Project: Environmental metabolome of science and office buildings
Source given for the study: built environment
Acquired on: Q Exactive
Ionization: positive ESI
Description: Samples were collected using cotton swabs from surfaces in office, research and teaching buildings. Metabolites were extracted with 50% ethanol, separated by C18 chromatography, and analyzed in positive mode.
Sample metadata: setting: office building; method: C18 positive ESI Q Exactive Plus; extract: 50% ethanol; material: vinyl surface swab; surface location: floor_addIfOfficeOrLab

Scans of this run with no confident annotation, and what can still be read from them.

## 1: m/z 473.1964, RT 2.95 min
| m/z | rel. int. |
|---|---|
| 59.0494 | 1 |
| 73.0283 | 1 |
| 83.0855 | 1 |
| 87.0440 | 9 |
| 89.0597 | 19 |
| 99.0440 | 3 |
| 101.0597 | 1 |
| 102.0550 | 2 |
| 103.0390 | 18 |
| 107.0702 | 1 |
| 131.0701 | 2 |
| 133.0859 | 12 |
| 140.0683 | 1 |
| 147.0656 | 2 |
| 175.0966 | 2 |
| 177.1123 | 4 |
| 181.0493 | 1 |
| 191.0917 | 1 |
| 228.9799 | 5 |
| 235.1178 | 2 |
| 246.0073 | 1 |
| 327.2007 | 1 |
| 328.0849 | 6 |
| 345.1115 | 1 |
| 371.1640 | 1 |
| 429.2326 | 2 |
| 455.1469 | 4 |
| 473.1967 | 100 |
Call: Fragments with one fitting formula: 133.0859 C6H13O3+, 131.0701 C6H11O3+, 107.0702 C4H11O3+, 103.0390 C4H7O3+, 102.0550 C4H8NO2+, 99.0440 C5H7O2+, 89.0597 C4H9O2+, 87.0440 C4H7O2+, 73.0283 C3H5O2+, 59.0494 C3H7O+. Commonly read as 133.0859 (polyethylene glycol unit), 89.0597 (polyethylene glycol unit), though other structures fit.

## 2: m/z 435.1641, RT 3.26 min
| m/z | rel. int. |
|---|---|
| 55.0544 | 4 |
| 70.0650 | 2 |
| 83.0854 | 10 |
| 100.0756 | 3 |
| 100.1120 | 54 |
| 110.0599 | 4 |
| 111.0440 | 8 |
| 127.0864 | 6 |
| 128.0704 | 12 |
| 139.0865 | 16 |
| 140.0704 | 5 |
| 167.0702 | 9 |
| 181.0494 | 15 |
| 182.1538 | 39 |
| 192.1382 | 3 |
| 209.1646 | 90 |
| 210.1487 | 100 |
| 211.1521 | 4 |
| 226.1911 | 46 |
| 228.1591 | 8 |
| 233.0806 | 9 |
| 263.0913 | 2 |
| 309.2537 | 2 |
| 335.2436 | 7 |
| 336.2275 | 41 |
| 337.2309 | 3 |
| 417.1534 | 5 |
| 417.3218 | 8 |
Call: The ion is C22H27O9+. This scan alone may not settle the call. Some main peaks are unassigned, so the spectrum may be mixed.

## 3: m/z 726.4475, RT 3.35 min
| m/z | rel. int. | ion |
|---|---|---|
| 57.0338 | 3 |  |
| 59.0494 | 1 |  |
| 73.0285 | 2 |  |
| 73.0648 | 1 |  |
| 87.0440 | 18 | C4H7O2+ |
| 89.0596 | 100 | C4H9O2+ |
| 90.0635 | 1 |  |
| 99.0442 | 4 | C5H7O2+ |
| 101.0596 | 11 | C5H9O2+ |
| 107.0703 | 5 | C4H11O3+ |
| 127.0754 | 1 |  |
| 130.0864 | 1 |  |
| 131.0706 | 5 | C6H11O3+ |
| 133.0858 | 76 | C6H13O3+ |
| 134.0895 | 2 |  |
| 145.0858 | 8 | C7H13O3+ |
| 171.1017 | 3 |  |
| 175.0961 | 3 |  |
| 177.1119 | 24 | C8H17O4+ |
| 189.1121 | 3 |  |
| 195.1225 | 3 |  |
| 215.1281 | 4 |  |
| 221.1388 | 4 |  |
| 239.1486 | 6 | C10H23O6+ |
| 283.1744 | 4 |  |
| 658.3672 | 1 |  |
| 709.4172 | 5 |  |
Call: Ion C31H68NO17+, likely [M+NH4]+ of C31H64O17; structure open. Likely class: Glycerolipids.
Structure candidates for C31H64O17 [M+NH4]+, most likely first: OCCOCCOCCOCCOCCOCCOCCOCC(O)COCCOCCOCCOCCOCCOCCOCCO (in silico) 0.07 | OCCOCCOCCOCCOCCOCCOCCOCCOCC(O)COCCOCCOCCOCCOCCOCCO (in silico) 0.03 | something else 0.90

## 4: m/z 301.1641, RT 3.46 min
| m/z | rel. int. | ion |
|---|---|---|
| 67.0543 | 20 | C5H7+ |
| 81.0698 | 24 | C6H9+ |
| 93.0698 | 31 | C7H9+ |
| 95.0854 | 19 | C7H11+ |
| 98.9752 | 20 |  |
| 99.0441 | 24 | C5H7O2+ |
| 107.0490 | 28 | C7H7O+ loss of C8H18O5 |
| 107.0855 | 26 | C8H11+ loss of C7H14O6 |
| 111.0439 | 19 | C6H7O2+ loss of C9H18O4 |
| 121.1011 | 57 | C9H13+ loss of C6H12O6 |
| 135.1167 | 39 | C10H15+ loss of C5H10O6 |
| 145.1010 | 38 | C11H13+ loss of C4H12O6 |
| 149.0959 | 19 | C10H13O+ loss of C5H12O5 |
| 158.9962 | 21 |  |
| 163.1115 | 60 | C11H15O+ loss of C4H10O5 |
| 167.1063 | 22 | C10H15O2+ loss of C5H10O4 |
| 173.0959 | 29 | C12H13O+ loss of C3H12O5 |
| 177.0067 | 21 |  |
| 181.1222 | 30 | C11H17O2+ loss of C4H8O4 |
| 183.1012 | 33 | C10H15O3+ loss of C5H10O3 |
| 191.1064 | 42 | C12H15O2+ loss of C3H10O4 |
| 209.1170 | 85 | C12H17O3+ loss of C3H8O3 |
| 227.1271 | 25 | C12H19O4+ loss of C3H6O2 |
| 245.1380 | 28 | C12H21O5+ loss of C3H4O |
| 249.1484 | 39 |  |
| 267.1588 | 100 |  |
| 282.1811 | 20 |  |
| 301.1637 | 91 | precursor |
Call: The ion is C15H25O6+.

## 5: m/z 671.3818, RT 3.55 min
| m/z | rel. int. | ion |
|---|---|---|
| 72.0809 | 1 |  |
| 89.0596 | 2 | C4H9O2+ |
| 133.0860 | 1 | C6H13O3+ |
| 137.0594 | 1 | C8H9O2+ |
| 181.0493 | 10 | C9H9O4+ |
| 205.0467 | 3 |  |
| 311.1293 | 1 |  |
| 329.1375 | 1 | C19H21O5+ |
| 569.3159 | 1 | C26H49O13+ loss of C3H11NaO2 |
| 603.2034 | 1 |  |
| 671.3831 | 100 | precursor |
Call: Ion C29H60NaO15+, likely [M+Na]+ of C29H60O15; structure open. Likely class: Organooxygen compounds. Another ion of the same compound would help confirm this.

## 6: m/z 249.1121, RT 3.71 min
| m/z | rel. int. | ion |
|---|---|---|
| 88.0392 | 17 |  |
| 99.0440 | 3 | C5H7O2+ loss of C9H10O2 |
| 109.0648 | 2 | C7H9O+ loss of C7H8O3 |
| 111.0804 | 2 | C7H11O+ loss of C7H6O3 |
| 129.0698 | 5 | C10H9+ loss of C4H8O4 |
| 131.0854 | 9 | C10H11+ loss of C4H6O4 |
| 133.1011 | 2 | C10H13+ loss of C4H4O4 |
| 143.0852 | 3 | C11H11+ loss of C3H6O4 |
| 145.1011 | 4 | C11H13+ loss of C3H4O4 |
| 157.0650 | 3 | C11H9O+ loss of C3H8O3 |
| 159.0803 | 16 | C11H11O+ loss of C3H6O3 |
| 161.0960 | 7 | C11H13O+ loss of C3H4O3 |
| 163.1122 | 2 | C11H15O+ loss of C3H2O3 |
| 171.0800 | 4 | C12H11O+ loss of C2H6O3 |
| 171.1170 | 4 | C13H15+ loss of CH2O4 |
| 173.0960 | 4 | C12H13O+ loss of C2H4O3 |
| 187.0753 | 13 | C12H11O2+ loss of C2H6O2 |
| 189.0910 | 9 | C12H13O2+ loss of C2H4O2 |
| 189.1272 | 4 |  |
| 191.1062 | 7 | C12H15O2+ loss of C2H2O2 |
| 199.0750 | 3 | C13H11O2+ loss of CH6O2 |
| 204.0779 | 7 | C12H12O3+• |
| 213.1272 | 2 |  |
| 216.0777 | 3 | C13H12O3+• |
| 221.1172 | 3 | C13H17O3+ loss of CO |
| 231.1014 | 8 | C14H15O3+ loss of H2O |
| 231.1374 | 6 |  |
| 249.1117 | 100 | precursor |
Call: The ion is C14H17O4+.

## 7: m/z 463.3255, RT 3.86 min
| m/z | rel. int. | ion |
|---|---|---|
| 59.0492 | 1 | C3H7O+ |
| 87.0439 | 1 | C4H7O2+ |
| 89.0596 | 4 |  |
| 93.0699 | 1 | C7H9+ |
| 99.0439 | 3 | C5H7O2+ |
| 101.0596 | 1 | C5H9O2+ |
| 111.0438 | 1 | C6H7O2+ |
| 114.0914 | 1 | C6H12NO+ |
| 115.0385 | 1 | C5H7O3+ |
| 133.0496 | 1 | C5H9O4+ |
| 133.0858 | 2 |  |
| 137.0596 | 1 | C8H9O2+ |
| 185.0804 | 1 |  |
| 203.0909 | 1 | C8H12N4NaO+ |
| 317.1232 | 1 |  |
| 331.1367 | 2 |  |
| 349.1816 | 1 |  |
| 445.2199 | 1 |  |
| 463.3244 | 100 | precursor |
Call: Ion C23H44N4NaO4+, likely [M+Na]+ of C23H44N4O4; structure open. Another ion of the same compound would help confirm this.

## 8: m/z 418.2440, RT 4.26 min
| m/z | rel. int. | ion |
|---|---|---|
| 57.0702 | 5 | C4H9+ |
| 59.0494 | 6 | C3H7O+ |
| 89.0596 | 14 | C4H9O2+ |
| 99.0440 | 25 | C5H7O2+ |
| 123.0803 | 5 | C8H11O+ |
| 133.0859 | 7 | C6H13O3+ |
| 149.0597 | 8 | C9H9O2+ |
| 151.0965 | 11 | C6H15O4+ |
| 163.0751 | 5 | C10H11O2+ |
| 167.0702 | 48 | C9H11O3+ |
| 167.1065 | 7 | C10H15O2+ |
| 168.0735 | 15 |  |
| 173.0594 | 10 | C11H9O2+ |
| 177.0543 | 9 | C10H9O3+ |
| 181.0492 | 23 | C9H9O4+ |
| 182.0529 | 6 |  |
| 191.0702 | 10 | C11H11O3+ |
| 191.1064 | 8 | C12H15O2+ |
| 205.0864 | 5 | C12H13O3+ |
| 205.1221 | 34 | C13H17O2+ |
| 233.1170 | 100 |  |
| 234.1203 | 11 |  |
| 251.1277 | 6 |  |
| 277.1432 | 61 |  |
| 278.1470 | 7 |  |
| 330.1091 | 10 |  |
| 383.2059 | 45 | C20H31O7+ loss of H2O + NH3 |
| 384.2096 | 7 |  |
Call: Tentative composition C20H36NO8+. This scan alone may not settle the call.

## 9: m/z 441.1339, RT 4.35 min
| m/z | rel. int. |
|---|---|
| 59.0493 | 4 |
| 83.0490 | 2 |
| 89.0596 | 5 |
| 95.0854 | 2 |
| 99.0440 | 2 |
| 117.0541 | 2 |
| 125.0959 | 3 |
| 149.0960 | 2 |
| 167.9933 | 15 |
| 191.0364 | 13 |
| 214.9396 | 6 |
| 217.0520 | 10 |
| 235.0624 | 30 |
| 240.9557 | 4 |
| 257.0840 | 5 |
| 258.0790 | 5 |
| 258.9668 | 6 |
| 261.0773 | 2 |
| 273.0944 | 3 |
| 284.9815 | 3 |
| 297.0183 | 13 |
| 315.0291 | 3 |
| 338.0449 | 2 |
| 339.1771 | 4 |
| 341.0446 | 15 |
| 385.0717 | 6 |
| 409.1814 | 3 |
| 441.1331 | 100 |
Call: Losses from the precursor: C4H8 to 385.0717. Fragments with one fitting formula: 149.0960 C10H13O+, 125.0959 C8H13O+, 117.0541 C5H9O3+, 99.0440 C5H7O2+, 95.0854 C7H11+, 89.0596 C4H9O2+, 83.0490 C5H7O+, 59.0493 C3H7O+. Commonly read as 89.0596 (polyethylene glycol unit), though other structures fit.

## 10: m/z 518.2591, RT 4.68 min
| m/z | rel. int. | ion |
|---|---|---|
| 57.0701 | 4 | C4H9+ |
| 59.0494 | 10 | C3H7O+ |
| 73.0285 | 4 |  |
| 89.0597 | 18 | C4H9O2+ |
| 99.0440 | 15 | C5H7O2+ |
| 133.0860 | 11 | C6H13O3+ |
| 135.0803 | 4 | C9H11O+ |
| 137.0598 | 5 | C8H9O2+ |
| 145.0495 | 56 | C6H9O4+ |
| 151.0963 | 6 | C6H15O4+ |
| 167.1066 | 5 | C10H15O2+ |
| 177.0542 | 7 | C10H9O3+ |
| 189.1278 | 5 | C13H17O+ |
| 191.1066 | 7 | C12H15O2+ |
| 205.1222 | 36 | C13H17O2+ |
| 215.1066 | 4 |  |
| 221.0809 | 4 | C12H13O4+ |
| 233.1181 | 84 |  |
| 234.1205 | 6 |  |
| 249.1487 | 4 | C15H21O3+ |
| 277.1432 | 100 | C16H21O4+ |
| 278.1473 | 8 |  |
| 295.1540 | 15 | C16H23O5+ |
| 321.1693 | 7 | C18H25O5+ loss of C6H15NO6 |
| 339.1798 | 10 | C18H27O6+ loss of C6H13NO5 |
| 365.1950 | 13 | C20H29O6+ loss of C4H11NO5 |
| 383.2060 | 15 | C20H31O7+ loss of C4H9NO4 |
| 483.2227 | 17 | C24H35O10+ loss of H2O + NH3 |
Call: Tentative composition C24H40NO11+. Another ion of the same compound would help confirm this.

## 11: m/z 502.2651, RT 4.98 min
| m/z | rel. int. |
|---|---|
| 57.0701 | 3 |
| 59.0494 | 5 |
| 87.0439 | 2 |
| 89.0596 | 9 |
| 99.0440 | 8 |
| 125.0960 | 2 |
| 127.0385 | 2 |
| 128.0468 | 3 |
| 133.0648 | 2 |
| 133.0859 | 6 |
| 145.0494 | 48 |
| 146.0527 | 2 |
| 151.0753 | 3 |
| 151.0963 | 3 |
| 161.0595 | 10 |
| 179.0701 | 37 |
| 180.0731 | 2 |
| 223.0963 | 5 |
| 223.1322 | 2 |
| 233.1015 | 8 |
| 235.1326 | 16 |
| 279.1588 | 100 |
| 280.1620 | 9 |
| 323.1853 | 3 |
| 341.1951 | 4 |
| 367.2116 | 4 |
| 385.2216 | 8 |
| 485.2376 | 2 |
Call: Tentative formulas, best first: C24H40NO10+ (score 0.52, explains 95%). Top candidate: [M+NH4]+ of C24H36O10. If C24H40NO10+: main product ions: 385.2216 C20H33O7+, 367.2116 C20H31O6+, 279.1588 C16H23O4+, 235.1326 C14H19O3+, 233.1015 C10H17O6+, 223.0963 C12H15O4+, 179.0701 C10H11O3+, 161.0595 C10H9O2+, 145.0494 C6H9O4+, 133.0859 C6H13O3+, 99.0440 C5H7O2+, 89.0596 C4H9O2+, 59.0494 C3H7O+.

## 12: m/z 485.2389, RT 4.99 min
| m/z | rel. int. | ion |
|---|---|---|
| 57.0701 | 5 | C4H9+ |
| 59.0494 | 5 | C3H7O+ |
| 87.0438 | 2 |  |
| 89.0596 | 9 | C4H9O2+ |
| 95.0853 | 3 |  |
| 99.0440 | 15 | C5H7O2+ |
| 101.0231 | 2 |  |
| 101.0597 | 2 |  |
| 107.0852 | 2 |  |
| 125.0960 | 3 |  |
| 127.0387 | 3 |  |
| 128.0468 | 7 |  |
| 133.0647 | 3 |  |
| 133.0858 | 5 | C6H13O3+ |
| 145.0494 | 48 | C6H9O4+ |
| 151.0755 | 5 | C9H11O2+ |
| 161.0595 | 13 | C10H9O2+ |
| 179.0701 | 47 | C10H11O3+ |
| 180.0735 | 2 |  |
| 207.1377 | 2 |  |
| 223.0958 | 6 | C12H15O4+ |
| 227.1273 | 2 |  |
| 233.1010 | 6 | C10H17O6+ |
| 235.1326 | 16 | C14H19O3+ |
| 279.1589 | 100 | C16H23O4+ |
| 280.1624 | 9 |  |
| 323.1856 | 2 |  |
| 385.2220 | 3 |  |
Call: Tentative composition C24H37O10+. This spectrum alone may not be enough to confirm it.

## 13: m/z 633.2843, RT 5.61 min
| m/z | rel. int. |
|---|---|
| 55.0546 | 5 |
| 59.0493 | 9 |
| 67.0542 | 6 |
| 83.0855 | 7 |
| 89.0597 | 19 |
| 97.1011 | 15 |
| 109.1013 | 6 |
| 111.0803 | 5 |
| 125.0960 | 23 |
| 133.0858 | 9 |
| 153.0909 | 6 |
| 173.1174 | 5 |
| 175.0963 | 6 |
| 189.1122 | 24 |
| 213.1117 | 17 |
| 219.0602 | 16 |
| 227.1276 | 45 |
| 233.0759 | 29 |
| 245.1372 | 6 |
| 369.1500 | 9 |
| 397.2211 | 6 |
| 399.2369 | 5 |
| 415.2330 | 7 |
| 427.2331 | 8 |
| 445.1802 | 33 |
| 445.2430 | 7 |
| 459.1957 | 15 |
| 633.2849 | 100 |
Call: Fragments with one fitting formula: 173.1174 C9H17O3+, 153.0909 C9H13O2+, 133.0858 C6H13O3+, 125.0960 C8H13O+, 111.0803 C7H11O+, 109.1013 C8H13+, 97.1011 C7H13+, 89.0597 C4H9O2+, 83.0855 C6H11+, 67.0542 C5H7+, 59.0493 C3H7O+, 55.0546 C4H7+. Commonly read as 133.0858 (polyethylene glycol unit), 89.0597 (polyethylene glycol unit), though other structures fit.

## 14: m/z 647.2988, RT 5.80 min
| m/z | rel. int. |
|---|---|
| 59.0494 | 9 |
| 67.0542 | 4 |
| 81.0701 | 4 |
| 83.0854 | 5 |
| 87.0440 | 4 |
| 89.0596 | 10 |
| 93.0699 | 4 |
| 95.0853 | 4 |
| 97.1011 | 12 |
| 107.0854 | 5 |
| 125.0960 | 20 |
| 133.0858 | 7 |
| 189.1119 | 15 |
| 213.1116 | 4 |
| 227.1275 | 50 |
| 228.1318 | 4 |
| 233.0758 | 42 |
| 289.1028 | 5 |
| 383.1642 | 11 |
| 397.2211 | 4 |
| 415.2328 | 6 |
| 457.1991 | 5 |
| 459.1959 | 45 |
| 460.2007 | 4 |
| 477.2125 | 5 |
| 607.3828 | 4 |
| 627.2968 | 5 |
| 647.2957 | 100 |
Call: Fragments with one fitting formula: 133.0858 C6H13O3+, 125.0960 C8H13O+, 107.0854 C8H11+, 97.1011 C7H13+, 95.0853 C7H11+, 93.0699 C7H9+, 89.0596 C4H9O2+, 87.0440 C4H7O2+, 83.0854 C6H11+, 81.0701 C6H9+, 67.0542 C5H7+, 59.0494 C3H7O+. Commonly read as 89.0596 (polyethylene glycol unit), though other structures fit.

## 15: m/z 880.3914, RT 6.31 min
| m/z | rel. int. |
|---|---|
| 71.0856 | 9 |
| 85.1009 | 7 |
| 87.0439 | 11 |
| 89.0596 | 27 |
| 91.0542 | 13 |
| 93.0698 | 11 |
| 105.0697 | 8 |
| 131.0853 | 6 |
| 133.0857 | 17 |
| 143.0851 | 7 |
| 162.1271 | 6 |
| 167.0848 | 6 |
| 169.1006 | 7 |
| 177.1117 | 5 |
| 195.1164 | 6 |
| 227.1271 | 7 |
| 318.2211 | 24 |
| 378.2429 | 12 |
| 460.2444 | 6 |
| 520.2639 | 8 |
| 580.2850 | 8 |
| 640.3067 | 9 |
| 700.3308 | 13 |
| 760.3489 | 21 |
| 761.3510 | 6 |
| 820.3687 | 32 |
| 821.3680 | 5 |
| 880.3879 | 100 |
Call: Losses from the precursor: C2H4O2 to 820.3687. Fragments with one fitting formula: 169.1006 C13H13+, 162.1271 C11H16N+, 143.0851 C11H11+, 133.0857 C6H13O3+, 131.0853 C10H11+, 105.0697 C8H9+, 93.0698 C7H9+, 91.0542 C7H7+, 89.0596 C4H9O2+, 87.0439 C4H7O2+, 85.1009 C6H13+, 71.0856 C5H11+. Commonly read as 133.0857 (polyethylene glycol unit), 91.0542 (benzyl or tropylium), 89.0596 (polyethylene glycol unit), though other structures fit.

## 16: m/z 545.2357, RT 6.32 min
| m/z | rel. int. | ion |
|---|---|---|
| 57.0701 | 39 | C4H9+ |
| 59.0494 | 56 | C3H7O+ |
| 69.0700 | 21 | C5H9+ |
| 71.0854 | 43 | C5H11+ |
| 81.0699 | 23 | C6H9+ |
| 85.1012 | 19 | C6H13+ |
| 87.0442 | 51 | C4H7O2+ |
| 89.0596 | 60 | C4H9O2+ |
| 91.0541 | 34 | C7H7+ |
| 95.0855 | 30 | C7H11+ |
| 97.1012 | 11 | C7H13+ |
| 105.0697 | 19 | C8H9+ |
| 107.0853 | 11 | C8H11+ |
| 109.1010 | 20 | C8H13+ |
| 117.0697 | 21 | C9H9+ |
| 119.0857 | 40 | C9H11+ |
| 124.9999 | 11 |  |
| 125.0959 | 24 | C8H13O+ |
| 131.0855 | 22 | C10H11+ |
| 133.0859 | 33 | C6H13O3+ |
| 143.0857 | 18 | C11H11+ |
| 189.1118 | 11 | C9H17O4+ |
| 223.1481 | 36 | C17H19+ |
| 227.1272 | 19 | C12H19O4+ |
| 425.1907 | 18 |  |
| 429.2593 | 24 |  |
| 485.2138 | 72 | C25H34NaO8+ loss of C2H4O2 |
| 545.2360 | 100 | precursor |
Call: Tentative composition C27H38NaO10+.

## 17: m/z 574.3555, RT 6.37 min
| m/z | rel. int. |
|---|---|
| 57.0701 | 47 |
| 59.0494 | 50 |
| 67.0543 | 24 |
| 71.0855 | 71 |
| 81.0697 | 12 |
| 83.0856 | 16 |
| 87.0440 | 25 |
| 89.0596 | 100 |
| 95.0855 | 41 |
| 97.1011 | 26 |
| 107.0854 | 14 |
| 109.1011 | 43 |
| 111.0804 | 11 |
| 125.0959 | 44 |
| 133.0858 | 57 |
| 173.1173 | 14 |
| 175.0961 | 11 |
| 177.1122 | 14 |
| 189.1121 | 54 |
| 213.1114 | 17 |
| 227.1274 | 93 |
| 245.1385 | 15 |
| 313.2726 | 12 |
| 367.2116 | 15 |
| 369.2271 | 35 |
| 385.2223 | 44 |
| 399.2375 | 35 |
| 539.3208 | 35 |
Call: Fragments with one fitting formula: 173.1173 C9H17O3+, 133.0858 C6H13O3+, 125.0959 C8H13O+, 111.0804 C7H11O+, 109.1011 C8H13+, 107.0854 C8H11+, 97.1011 C7H13+, 95.0855 C7H11+, 89.0596 C4H9O2+, 87.0440 C4H7O2+, 83.0856 C6H11+, 81.0697 C6H9+, 71.0855 C5H11+, 67.0543 C5H7+, 59.0494 C3H7O+, 57.0701 C4H9+. Commonly read as 133.0858 (polyethylene glycol unit), 89.0596 (polyethylene glycol unit), though other structures fit.

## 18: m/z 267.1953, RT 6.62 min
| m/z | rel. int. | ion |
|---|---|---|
| 55.0545 | 16 | C4H7+ |
| 57.0701 | 10 | C4H9+ |
| 69.0699 | 9 | C5H9+ loss of C11H18O3 |
| 69.9695 | 14 |  |
| 73.0283 | 14 | C3H5O2+ loss of C13H22O |
| 81.0698 | 14 | C6H9+ loss of C10H18O3 |
| 83.0854 | 11 | C6H11+ loss of C10H16O3 |
| 89.0596 | 12 |  |
| 95.0492 | 9 | C6H7O+ loss of C10H20O2 |
| 95.0853 | 23 | C7H11+ loss of C9H16O3 |
| 98.9842 | 100 |  |
| 99.0443 | 23 | C5H7O2+ loss of C11H20O |
| 99.0805 | 10 | C6H11O+ loss of C10H16O2 |
| 107.0854 | 12 | C8H11+ loss of C8H16O3 |
| 109.1009 | 16 | C8H13+ loss of C8H14O3 |
| 119.0855 | 11 | C9H11+ loss of C7H16O3 |
| 121.1010 | 14 | C9H13+ loss of C7H14O3 |
| 123.0801 | 9 | C8H11O+ loss of C8H16O2 |
| 131.0856 | 9 | C10H11+ loss of C6H16O3 |
| 155.0466 | 9 |  |
| 167.1065 | 46 | C10H15O2+ loss of C6H12O |
| 189.1273 | 11 | C13H17O+ loss of C3H10O2 |
| 191.1062 | 15 |  |
| 209.1170 | 30 | C12H17O3+ loss of C4H10 |
| 231.1381 | 14 |  |
| 249.1477 | 22 |  |
| 249.1850 | 14 | C16H25O2+ loss of H2O |
| 267.1956 | 60 | precursor |
Call: The ion is C16H27O3+.

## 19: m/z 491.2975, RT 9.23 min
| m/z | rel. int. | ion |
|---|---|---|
| 50.9463 | 1 |  |
| 57.0701 | 5 | C4H9+ |
| 59.0493 | 5 | C3H7O+ |
| 63.0962 | 1 |  |
| 71.0855 | 2 | C5H11+ |
| 72.0890 | 1 |  |
| 85.1010 | 2 | C6H13+ |
| 86.0225 | 1 |  |
| 89.0596 | 3 |  |
| 109.1003 | 1 | C8H13+ |
| 131.8700 | 1 |  |
| 233.1144 | 13 | C12H18NaO3+ |
| 234.1175 | 13 |  |
| 235.1307 | 16 | C12H20NaO3+ |
| 314.1476 | 1 |  |
| 422.7118 | 1 |  |
| 491.2991 | 100 | precursor |
Call: Tentative composition C26H44NaO7+.
